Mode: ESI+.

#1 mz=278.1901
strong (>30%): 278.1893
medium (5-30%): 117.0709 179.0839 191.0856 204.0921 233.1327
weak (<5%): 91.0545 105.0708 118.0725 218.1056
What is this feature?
Precursor loses C2H7N to 233.1327. Best ion formula, uncertain: C20H24N+. This scan alone may not settle the call. (p = 0.81). tR 247 s.

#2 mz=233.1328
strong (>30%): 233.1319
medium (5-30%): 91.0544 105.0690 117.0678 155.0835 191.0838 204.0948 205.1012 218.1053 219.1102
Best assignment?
Precursor loses C2H4 to 205.1012. Best ion formula, uncertain: C18H17+. tR 248 s.

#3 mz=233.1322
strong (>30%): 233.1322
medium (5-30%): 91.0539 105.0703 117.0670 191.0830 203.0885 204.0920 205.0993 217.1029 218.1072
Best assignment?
Precursor loses C2H4 to 205.0993. Composition C18H17+; not identified further. This scan alone may not settle the call. tR 249 s.

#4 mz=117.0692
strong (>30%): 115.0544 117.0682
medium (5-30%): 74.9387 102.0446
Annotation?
Composition C9H9+; not identified further. This scan alone may not settle the call. tR 253 s.

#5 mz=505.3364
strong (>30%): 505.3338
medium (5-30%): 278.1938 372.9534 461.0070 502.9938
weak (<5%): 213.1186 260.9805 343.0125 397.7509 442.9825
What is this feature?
Best ion formula, uncertain: C26H49O9+. This scan alone may not settle the call. tR 260 s.

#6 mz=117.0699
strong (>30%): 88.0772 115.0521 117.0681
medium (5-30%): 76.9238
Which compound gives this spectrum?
Composition C9H9+; not identified further. This scan alone may not settle the call. Some main peaks are unassigned, so the spectrum may be mixed. tR 262 s.

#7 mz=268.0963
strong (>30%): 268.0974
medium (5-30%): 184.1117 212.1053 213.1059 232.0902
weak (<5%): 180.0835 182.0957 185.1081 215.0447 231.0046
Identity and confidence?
Precursor loses C3H2O3 to 182.0957. Best ion formula, uncertain: C16H14NO3+. Class: Coumarins and derivatives. (p = 0.80). tR 274 s.
Candidates, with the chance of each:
Coumarin 343, O=C(O)c1cc2cc3c4c(c2oc1=O)CCCN4CCC3 as [M+H-H2O]+ 0.30
7-methoxy-4-methyl-3-pyridin-3-ylchromen-2-one, COc1ccc2c(C)c(-c3cccnc3)c(=O)oc2c1 as [M+H]+ 0.04
Cc1cc2oc(=O)ccc2c2c(=O)c3c([nH]c12)CCC3 as [M+H]+ 0.03
none of these 0.63

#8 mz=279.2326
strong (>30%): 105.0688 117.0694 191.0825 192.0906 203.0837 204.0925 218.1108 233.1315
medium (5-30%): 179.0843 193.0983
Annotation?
Composition C18H31O2+; not identified further. This scan alone may not settle the call. tR 277 s.

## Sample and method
Source given for the study: Homo sapiens
Mass spectrometer: maXis
Study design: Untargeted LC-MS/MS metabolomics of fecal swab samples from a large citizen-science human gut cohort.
Title: AmericanGut3K dataset
Keywords: Fecal
Repository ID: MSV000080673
